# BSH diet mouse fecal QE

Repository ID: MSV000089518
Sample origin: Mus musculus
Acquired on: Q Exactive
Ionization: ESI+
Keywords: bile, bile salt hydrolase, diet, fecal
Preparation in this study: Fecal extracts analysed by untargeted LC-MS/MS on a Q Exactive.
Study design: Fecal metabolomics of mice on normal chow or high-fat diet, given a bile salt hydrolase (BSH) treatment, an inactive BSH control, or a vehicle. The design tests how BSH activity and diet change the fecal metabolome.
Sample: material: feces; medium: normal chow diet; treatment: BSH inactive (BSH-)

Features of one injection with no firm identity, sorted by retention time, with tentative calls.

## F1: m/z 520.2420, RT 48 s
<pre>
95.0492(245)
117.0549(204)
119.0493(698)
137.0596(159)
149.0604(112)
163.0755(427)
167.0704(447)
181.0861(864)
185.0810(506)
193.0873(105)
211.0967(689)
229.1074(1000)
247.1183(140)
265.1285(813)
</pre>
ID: Fragments with one fitting formula: 117.0549 C5H9O3+, 95.0492 C6H7O+.

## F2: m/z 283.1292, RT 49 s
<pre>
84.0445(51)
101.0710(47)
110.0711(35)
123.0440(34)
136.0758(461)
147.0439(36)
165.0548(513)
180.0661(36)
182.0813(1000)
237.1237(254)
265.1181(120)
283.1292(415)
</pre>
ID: Tentatively Thr-Tyr, CC(O)C(N)C(=O)NC(Cc1ccc(O)cc1)C(=O)O or a related isomer (C13H18N2O5, [M+H]+). Likely class: Carboxylic acids and derivatives. Confidence 0.67.
Peak assignments: 84.0445 C4H6NO+; 101.0710 C4H9N2O+; 136.0758 C8H10NO+; 165.0548 C9H9O3+; 182.0813 C9H12NO3+; 237.1237 C12H17N2O3+ (loss of CH2O2); 265.1181 C13H17N2O4+ (loss of H2O); 283.1292 C13H19N2O5+ (precursor)
Candidates for C13H18N2O5 [M+H]+, with the chance of each: Thr-Tyr, CC(O)C(N)C(=O)NC(Cc1ccc(O)cc1)C(=O)O 67%; none of these 33%

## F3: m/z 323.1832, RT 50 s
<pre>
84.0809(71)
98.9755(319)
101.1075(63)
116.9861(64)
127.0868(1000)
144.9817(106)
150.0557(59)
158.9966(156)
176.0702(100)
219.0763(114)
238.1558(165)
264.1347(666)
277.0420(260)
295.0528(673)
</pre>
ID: Fragments with one fitting formula: 127.0868 C6H11N2O+, 101.1075 C5H13N2+, 84.0809 C5H10N+.

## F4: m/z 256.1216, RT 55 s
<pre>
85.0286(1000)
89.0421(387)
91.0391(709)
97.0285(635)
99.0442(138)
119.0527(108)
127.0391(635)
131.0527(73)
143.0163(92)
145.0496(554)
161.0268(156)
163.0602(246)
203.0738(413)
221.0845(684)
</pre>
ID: [M+NH4]+ of C9H18O5S; best candidate, uncertain: IPTG, CC(C)SC1OC(CO)C(O)C(O)C1O. Likely class: Organooxygen compounds. Confidence 0.59.
Peak assignments: 85.0286 C4H5O2+; 89.0421 C4H9S+; 91.0391 C3H7O3+; 97.0285 C5H5O2+; 99.0442 C5H7O2+; 119.0527 C5H11OS+; 127.0391 C6H7O3+; 131.0527 C6H11OS+; 143.0163 C6H7O2S+; 145.0496 C6H9O4+; 161.0268 C6H9O3S+ (loss of C3H13NO2); 163.0602 C6H11O5+ (loss of C3H11NS); 203.0738 C9H15O3S+ (loss of 2 H2O + NH3); 221.0845 C9H17O4S+ (loss of H2O + NH3)
Candidates for C9H18O5S [M+NH4]+, with the chance of each: IPTG, CC(C)SC1OC(CO)C(O)C(O)C1O 59%; 2-(hydroxymethyl)-6-propylsulfanyloxane-3,4,5-triol, CCCSC1OC(CO)C(O)C(O)C1O 11%; CC(C)SC1OC(C(O)CO)C(O)C1O 4%; CCCSC1OC(C(O)CO)C(O)C1O 3%; none of these 23%

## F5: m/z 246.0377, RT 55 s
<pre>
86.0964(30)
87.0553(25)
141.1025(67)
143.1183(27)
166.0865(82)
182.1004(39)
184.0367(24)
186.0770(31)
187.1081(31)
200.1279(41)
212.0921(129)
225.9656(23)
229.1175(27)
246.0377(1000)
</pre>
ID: Fragments with one fitting formula: 87.0553 C3H7N2O+.

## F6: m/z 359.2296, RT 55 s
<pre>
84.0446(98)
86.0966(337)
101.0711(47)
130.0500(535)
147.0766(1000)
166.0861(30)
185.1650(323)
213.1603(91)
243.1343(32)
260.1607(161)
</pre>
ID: Ion C16H31N4O5+, likely [M+H]+ of C16H30N4O5; structure open. Likely class: Polypeptides. Confidence 0.97.
Peak assignments: 84.0446 C4H6NO+; 86.0966 C5H12N+; 101.0711 C4H9N2O+; 130.0500 C5H8NO3+; 147.0766 C5H11N2O3+; 185.1650 C10H21N2O+; 213.1603 C11H21N2O2+; 260.1607 C11H22N3O4+ (loss of C5H9NO)
Candidates for C16H30N4O5 [M+H]+, with the chance of each: Val-Leu-Gln, CC(C)CC(NC(=O)C(N)C(C)C)C(=O)NC(CCC(N)=O)C(=O)O 21%; Val-Ile-Gln, CCC(C)C(NC(=O)C(N)C(C)C)C(=O)NC(CCC(N)=O)C(=O)O 12%; none of these 67%

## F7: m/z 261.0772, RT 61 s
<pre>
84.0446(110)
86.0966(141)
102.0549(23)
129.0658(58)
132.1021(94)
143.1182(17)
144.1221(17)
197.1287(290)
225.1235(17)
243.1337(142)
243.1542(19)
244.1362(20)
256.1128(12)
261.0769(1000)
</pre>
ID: Unassigned.

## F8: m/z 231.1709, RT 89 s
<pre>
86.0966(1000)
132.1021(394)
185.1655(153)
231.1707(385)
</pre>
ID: Ion C11H23N2O3+, likely [M+H]+ of C11H22N2O3; structure open. Likely class: Carboxylic acids and derivatives. Confidence 0.99.
Peak assignments: 86.0966 C5H12N+; 132.1021 C6H14NO2+ (loss of C5H9NO); 185.1655 C10H21N2O+ (loss of CH2O2); 231.1707 C11H23N2O3+ (precursor)
Candidates for C11H22N2O3 [M+H]+, with the chance of each: Valylleucine, CC(C)CC(NC(=O)C(N)C(C)C)C(=O)O 25%; ValylIsoleucine, CCC(C)C(NC(=O)C(N)C(C)C)C(=O)O 11%; Leucylvaline, CC(C)CC(N)C(=O)NC(C(=O)O)C(C)C 4%; none of these 60%

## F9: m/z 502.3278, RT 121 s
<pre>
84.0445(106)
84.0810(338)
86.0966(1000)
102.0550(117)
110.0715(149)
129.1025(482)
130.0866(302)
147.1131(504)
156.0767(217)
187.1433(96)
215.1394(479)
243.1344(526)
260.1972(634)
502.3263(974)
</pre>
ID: Candidate ion formulas, none certain: C28H44N3O5+ (score 0.49, explains 94%). Fragments with one fitting formula: 156.0767 C6H10N3O2+, 147.1131 C6H15N2O2+, 130.0866 C6H12NO2+, 129.1025 C6H13N2O+, 110.0715 C5H8N3+, 102.0550 C4H8NO2+, 86.0966 C5H12N+, 84.0810 C5H10N+, 84.0445 C4H6NO+. Often a marker: 86.0966 (leucine or isoleucine immonium), 84.0810 (lysine or pipecolate immonium); isomers are possible.

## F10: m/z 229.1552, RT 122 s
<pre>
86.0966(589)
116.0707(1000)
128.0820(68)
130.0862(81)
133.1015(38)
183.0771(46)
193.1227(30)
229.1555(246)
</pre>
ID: Tentatively H-Ile-Pro-OH, CCC(C)C(N)C(=O)N1CCCC1C(=O)O or a related isomer (C11H20N2O3, [M+H]+). Likely class: Carboxylic acids and derivatives. Confidence 0.50.
Peak assignments: 86.0966 C5H12N+; 116.0707 C5H10NO2+; 130.0862 C6H12NO2+ (loss of C5H9NO); 229.1555 C11H21N2O3+ (precursor)
Candidates for C11H20N2O3 [M+H]+, with the chance of each: H-Ile-Pro-OH, CCC(C)C(N)C(=O)N1CCCC1C(=O)O 18%; Leucylproline, CC(C)CC(N)C(=O)N1CCCC1C(=O)O 14%; none of these 68%

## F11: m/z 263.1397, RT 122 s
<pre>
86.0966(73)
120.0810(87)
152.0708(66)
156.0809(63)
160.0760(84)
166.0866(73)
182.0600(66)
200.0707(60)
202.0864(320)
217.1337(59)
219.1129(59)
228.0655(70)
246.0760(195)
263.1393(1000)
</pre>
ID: Tentative composition C14H19N2O3+. Confidence 0.75.
Peak assignments: 86.0966 C5H12N+; 120.0810 C8H10N+; 152.0708 C8H10NO2+; 156.0809 C11H10N+; 160.0760 C10H10NO+; 166.0866 C9H12NO2+ (loss of C5H7NO); 182.0600 C12H8NO+ (loss of C2H11NO2); 200.0707 C12H10NO2+ (loss of C2H9NO); 202.0864 C12H12NO2+ (loss of C2H7NO); 217.1337 C13H17N2O+ (loss of CH2O2); 219.1129 C12H15N2O2+ (loss of C2H4O); 263.1393 C14H19N2O3+ (precursor)

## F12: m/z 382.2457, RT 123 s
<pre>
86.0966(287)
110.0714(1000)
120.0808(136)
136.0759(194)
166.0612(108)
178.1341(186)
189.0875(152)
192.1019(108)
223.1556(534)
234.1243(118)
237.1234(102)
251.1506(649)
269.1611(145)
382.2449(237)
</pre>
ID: Tentatively CCC(C)C(NC(=O)C(Cc1cnc[nH]1)NC(=O)C(N)CC(C)C)C(=O)O or a related isomer (C18H31N5O4, [M+H]+). Likely class: Polypeptides. Confidence 0.52.
Peak assignments: 86.0966 C5H12N+; 110.0714 C5H8N3+; 120.0808 C8H10N+; 136.0759 C8H10NO+; 166.0612 C7H8N3O2+; 178.1341 C10H16N3+; 189.0875 C7H13N2O4+; 192.1019 C11H14NO2+; 223.1556 C11H19N4O+; 234.1243 C12H16N3O2+; 237.1234 C12H17N2O3+; 251.1506 C12H19N4O2+; 269.1611 C12H21N4O3+; 382.2449 C18H32N5O4+ (precursor)

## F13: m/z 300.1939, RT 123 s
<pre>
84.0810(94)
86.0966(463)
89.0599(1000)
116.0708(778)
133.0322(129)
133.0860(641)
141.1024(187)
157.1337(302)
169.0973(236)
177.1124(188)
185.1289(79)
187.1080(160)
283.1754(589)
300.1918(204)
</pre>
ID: Candidate ion formulas, none certain: C12H31NO5P+ (score 0.26, explains 49%). Fragments with one fitting formula: 157.1337 C8H17N2O+, 116.0708 C5H10NO2+, 89.0599 C4H9O2+, 86.0966 C5H12N+, 84.0810 C5H10N+. Often a marker: 89.0599 (polyethylene glycol unit), 86.0966 (leucine or isoleucine immonium); isomers are possible.

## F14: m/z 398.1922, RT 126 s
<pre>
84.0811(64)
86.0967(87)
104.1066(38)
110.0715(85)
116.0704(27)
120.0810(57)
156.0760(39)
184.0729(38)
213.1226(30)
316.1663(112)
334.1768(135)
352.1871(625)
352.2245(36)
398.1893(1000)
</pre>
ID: Candidate ion formulas, none certain: C18H28N3O7+ (score 0.69, explains 72%). If right, neutral C18H27N3O7, [M+H]+. Assuming C18H28N3O7+: fragment formulas: 352.1871 C17H26N3O5+, 334.1768 C17H24N3O4+, 316.1663 C17H22N3O3+, 156.0760 C6H10N3O2+, 120.0810 C8H10N+, 116.0704 C5H10NO2+, 110.0715 C5H8N3+, 104.1066 C5H14NO+, 86.0967 C5H12N+, 84.0811 C5H10N+. Mass differences fit CH2O2 to 352.1871, CH2O2 + H2O to 334.1768.

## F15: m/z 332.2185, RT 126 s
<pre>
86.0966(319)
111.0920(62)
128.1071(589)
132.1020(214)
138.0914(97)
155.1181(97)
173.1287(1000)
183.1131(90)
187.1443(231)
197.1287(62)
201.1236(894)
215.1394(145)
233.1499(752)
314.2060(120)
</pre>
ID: Ion C15H30N3O5+, likely [M+H]+ of C15H29N3O5; structure open. Likely class: Polypeptides. Confidence 1.00.
Peak assignments: 86.0966 C5H12N+; 111.0920 C6H11N2+; 128.1071 C7H14NO+; 132.1020 C6H14NO2+; 138.0914 C8H12NO+; 155.1181 C8H15N2O+; 173.1287 C8H17N2O2+; 183.1131 C9H15N2O2+; 187.1443 C9H19N2O2+; 197.1287 C10H17N2O2+; 201.1236 C9H17N2O3+; 215.1394 C10H19N2O3+; 233.1499 C10H21N2O4+ (loss of C5H9NO)
Candidates for C15H29N3O5 [M+H]+, with the chance of each: Val-Thr-Ile, CCC(C)C(NC(=O)C(NC(=O)C(N)C(C)C)C(C)O)C(=O)O 8%; Val-Thr-Leu, CC(C)CC(NC(=O)C(NC(=O)C(N)C(C)C)C(C)O)C(=O)O 6%; none of these 86%

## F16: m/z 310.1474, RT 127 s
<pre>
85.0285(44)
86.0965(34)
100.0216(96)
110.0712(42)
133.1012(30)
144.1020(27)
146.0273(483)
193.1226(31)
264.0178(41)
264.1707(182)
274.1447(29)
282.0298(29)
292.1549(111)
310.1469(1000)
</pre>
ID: Fragments with one fitting formula: 144.1020 C7H14NO2+, 133.1012 C10H13+, 110.0712 C5H8N3+, 86.0965 C5H12N+, 85.0285 C4H5O2+.

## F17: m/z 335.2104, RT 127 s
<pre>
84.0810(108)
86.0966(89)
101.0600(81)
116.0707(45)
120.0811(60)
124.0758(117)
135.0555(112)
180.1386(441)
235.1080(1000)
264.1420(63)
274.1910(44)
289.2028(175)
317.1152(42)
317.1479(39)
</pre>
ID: Fragments with one fitting formula: 124.0758 C7H10NO+, 120.0811 C8H10N+, 101.0600 C5H9O2+, 86.0966 C5H12N+, 84.0810 C5H10N+.

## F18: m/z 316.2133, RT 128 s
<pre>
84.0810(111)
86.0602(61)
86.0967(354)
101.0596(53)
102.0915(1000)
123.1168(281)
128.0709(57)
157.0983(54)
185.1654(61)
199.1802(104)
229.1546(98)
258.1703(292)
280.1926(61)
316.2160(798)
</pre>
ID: Candidate ion formulas, none certain: C16H30NO5+ (score 0.58, explains 66%). If right, neutral C16H29NO5, [M+H]+. Assuming C16H30NO5+: fragments: 258.1703 C13H24NO4+, 128.0709 C6H10NO2+, 123.1168 C9H15+, 102.0915 C5H12NO+, 101.0596 C5H9O2+, 86.0967 C5H12N+, 86.0602 C4H8NO+, 84.0810 C5H10N+.

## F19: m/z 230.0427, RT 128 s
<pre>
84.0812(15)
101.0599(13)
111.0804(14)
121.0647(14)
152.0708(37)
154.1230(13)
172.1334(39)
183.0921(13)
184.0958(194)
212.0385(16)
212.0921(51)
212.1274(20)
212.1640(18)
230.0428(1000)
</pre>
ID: Fragments with one fitting formula: 121.0647 C8H9O+.

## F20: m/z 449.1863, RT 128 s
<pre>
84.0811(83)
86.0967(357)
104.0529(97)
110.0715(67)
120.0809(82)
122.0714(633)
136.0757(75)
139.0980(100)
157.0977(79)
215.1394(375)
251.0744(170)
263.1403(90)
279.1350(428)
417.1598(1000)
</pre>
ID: Candidate ion formulas, none certain: C21H29N4O5S+ (score 0.46, explains 100%). Mass differences fit CH4O to 417.1598. Fragments with one fitting formula: 157.0977 C7H13N2O2+, 139.0980 C6H11N4+, 136.0757 C8H10NO+, 122.0714 C6H8N3+, 120.0809 C8H10N+, 110.0715 C5H8N3+, 86.0967 C5H12N+, 84.0811 C5H10N+. Often a marker: 86.0967 (leucine or isoleucine immonium); isomers are possible.

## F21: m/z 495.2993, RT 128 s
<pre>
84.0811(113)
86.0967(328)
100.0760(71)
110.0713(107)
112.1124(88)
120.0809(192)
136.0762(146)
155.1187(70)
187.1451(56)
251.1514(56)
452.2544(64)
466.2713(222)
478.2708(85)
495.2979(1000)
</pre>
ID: Fragments with one fitting formula: 136.0762 C8H10NO+, 120.0809 C8H10N+, 112.1124 C7H14N+, 110.0713 C5H8N3+, 100.0760 C5H10NO+, 86.0967 C5H12N+, 84.0811 C5H10N+. Often a marker: 136.0762 (tyrosine immonium), 120.0809 (phenylalanine immonium), 110.0713 (histidine immonium); isomers are possible.

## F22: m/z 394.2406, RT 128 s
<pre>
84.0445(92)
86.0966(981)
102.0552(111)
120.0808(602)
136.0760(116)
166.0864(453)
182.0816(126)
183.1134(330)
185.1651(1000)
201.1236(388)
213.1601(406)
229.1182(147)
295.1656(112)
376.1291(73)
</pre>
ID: Fragments with one fitting formula: 136.0760 C8H10NO+, 120.0808 C8H10N+, 102.0552 C4H8NO2+, 86.0966 C5H12N+, 84.0445 C4H6NO+. Often a marker: 120.0808 (phenylalanine immonium), 86.0966 (leucine or isoleucine immonium); isomers are possible.

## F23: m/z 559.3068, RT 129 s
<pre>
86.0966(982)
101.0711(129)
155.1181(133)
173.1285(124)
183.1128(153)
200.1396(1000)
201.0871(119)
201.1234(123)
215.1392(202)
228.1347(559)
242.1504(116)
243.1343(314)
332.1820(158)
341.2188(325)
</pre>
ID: Ion C24H43N6O9+, likely [M+H]+ of C24H42N6O9; structure open. Confidence 0.88.
Peak assignments: 86.0966 C5H12N+; 101.0711 C4H9N2O+; 155.1181 C8H15N2O+; 173.1285 C8H17N2O2+; 183.1128 C9H15N2O2+; 200.1396 C9H18N3O2+; 201.0871 C8H13N2O4+; 201.1234 C9H17N2O3+; 215.1392 C10H19N2O3+; 228.1347 C10H18N3O3+; 242.1504 C11H20N3O3+; 243.1343 C11H19N2O4+; 332.1820 C14H26N3O6+; 341.2188 C16H29N4O4+

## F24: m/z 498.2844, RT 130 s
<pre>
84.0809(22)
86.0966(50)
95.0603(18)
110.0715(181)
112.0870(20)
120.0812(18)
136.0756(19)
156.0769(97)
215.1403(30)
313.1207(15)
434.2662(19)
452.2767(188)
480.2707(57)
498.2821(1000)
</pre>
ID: Fragments with one fitting formula: 156.0769 C6H10N3O2+, 136.0756 C8H10NO+, 120.0812 C8H10N+, 112.0870 C5H10N3+, 110.0715 C5H8N3+, 95.0603 C5H7N2+, 86.0966 C5H12N+, 84.0809 C5H10N+. Often a marker: 110.0715 (histidine immonium), 86.0966 (leucine or isoleucine immonium); isomers are possible.

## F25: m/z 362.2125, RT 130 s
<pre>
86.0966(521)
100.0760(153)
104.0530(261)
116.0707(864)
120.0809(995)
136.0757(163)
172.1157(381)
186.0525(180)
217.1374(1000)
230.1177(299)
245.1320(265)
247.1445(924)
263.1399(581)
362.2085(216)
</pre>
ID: Candidate ion formulas, none certain: C16H32N3O4S+ (score 0.32, explains 81%). Fragments with one fitting formula: 136.0757 C8H10NO+, 120.0809 C8H10N+, 116.0707 C5H10NO2+, 100.0760 C5H10NO+, 86.0966 C5H12N+. Often a marker: 136.0757 (tyrosine immonium), 120.0809 (phenylalanine immonium), 86.0966 (leucine or isoleucine immonium); isomers are possible.

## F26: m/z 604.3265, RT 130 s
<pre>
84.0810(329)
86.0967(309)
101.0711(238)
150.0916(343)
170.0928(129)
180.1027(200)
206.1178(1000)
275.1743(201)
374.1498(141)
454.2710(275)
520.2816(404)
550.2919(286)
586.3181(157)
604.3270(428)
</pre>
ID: Tentative composition C31H46N3O9+. Confidence 0.59.
Peak assignments: 84.0810 C5H10N+; 86.0967 C5H12N+; 101.0711 C4H9N2O+; 150.0916 C9H12NO+; 170.0928 C7H12N3O2+; 180.1027 C10H14NO2+; 206.1178 C12H16NO2+; 454.2710 C26H36N3O4+; 520.2816 C30H38N3O5+ (loss of CH8O4); 550.2919 C31H40N3O6+ (loss of 3 H2O); 604.3270 C31H46N3O9+ (precursor)
Candidates for C31H45N3O9 [M+H]+, with the chance of each: O=C(CCc1ccc(O)cc1)NCCCN(CCCCNCC(=O)C(O)C(O)C(O)CO)C(=O)CCc1ccc(O)cc1 (in silico) 14%; none of these 86%

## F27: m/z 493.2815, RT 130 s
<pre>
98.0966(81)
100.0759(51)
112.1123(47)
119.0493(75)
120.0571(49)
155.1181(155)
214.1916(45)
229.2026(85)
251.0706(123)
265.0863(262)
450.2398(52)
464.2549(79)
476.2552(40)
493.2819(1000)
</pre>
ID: Tentatively O=C1C2c3cc(ccc3OC2c2ccc(O)cc2)C2CC(O)=NCCCN1CCCCNCCCN2 or a related isomer (C28H36N4O4, [M+H]+). Likely class: 2-arylbenzofuran flavonoids. Confidence 0.52.
Peak assignments: 98.0966 C6H12N+; 100.0759 C5H10NO+; 112.1123 C7H14N+; 119.0493 C8H7O+; 120.0571 C8H8O+•; 155.1181 C8H15N2O+; 214.1916 C11H24N3O+; 229.2026 C11H25N4O+; 251.0706 C16H11O3+; 265.0863 C17H13O3+; 450.2398 C26H32N3O4+ (loss of C2H5N); 464.2549 C27H34N3O4+ (loss of CH3N); 476.2552 C28H34N3O4+ (loss of NH3); 493.2819 C28H37N4O4+ (precursor)
Candidates for C28H36N4O4 [M+H]+, with the chance of each: O=C1C2c3cc(ccc3OC2c2ccc(O)cc2)C2CC(O)=NCCCN1CCCCNCCCN2 35%; O=C1CC2NCCCNCCCCN(CCCN1)C(=O)C=Cc1ccc(O)c(c1)Oc1ccc2cc1 12%; O=C1CC2NCCCNCCCCN(CCCN1)C(=O)C1c3c(cccc32)OC1c1ccc(O)cc1 11%; O=C1CC2NCCCCNCCCN(CCCN1)C(=O)C1c3cc2ccc3OC1c1ccc(O)cc1 6%; none of these 36%

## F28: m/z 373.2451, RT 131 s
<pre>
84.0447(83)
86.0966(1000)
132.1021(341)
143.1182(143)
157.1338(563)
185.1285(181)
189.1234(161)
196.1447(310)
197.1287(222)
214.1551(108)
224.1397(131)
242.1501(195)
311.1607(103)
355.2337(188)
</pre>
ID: Tentatively Gln-Leu-Ile, CCC(C)C(NC(=O)C(CC(C)C)NC(=O)C(N)CCC(N)=O)C(=O)O or a related isomer (C17H32N4O5, [M+H]+). Confidence 0.51.
Peak assignments: 84.0447 C4H6NO+; 86.0966 C5H12N+; 132.1021 C6H14NO2+; 143.1182 C7H15N2O+; 157.1338 C8H17N2O+; 185.1285 C9H17N2O2+; 189.1234 C8H17N2O3+; 196.1447 C10H18N3O+; 197.1287 C10H17N2O2+; 214.1551 C10H20N3O2+; 224.1397 C11H18N3O2+; 242.1501 C11H20N3O3+; 355.2337 C17H31N4O4+ (loss of H2O)

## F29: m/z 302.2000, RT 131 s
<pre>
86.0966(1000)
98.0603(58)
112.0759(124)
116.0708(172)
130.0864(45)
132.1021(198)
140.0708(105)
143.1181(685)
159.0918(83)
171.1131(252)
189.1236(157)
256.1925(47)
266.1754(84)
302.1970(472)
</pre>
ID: Candidate ion formulas, none certain: C14H29N3O2P+ (score 0.50, explains 84%). Fragments with one fitting formula: 143.1181 C7H15N2O+, 112.0759 C6H10NO+, 98.0603 C5H8NO+, 86.0966 C5H12N+. Often a marker: 86.0966 (leucine or isoleucine immonium); isomers are possible.
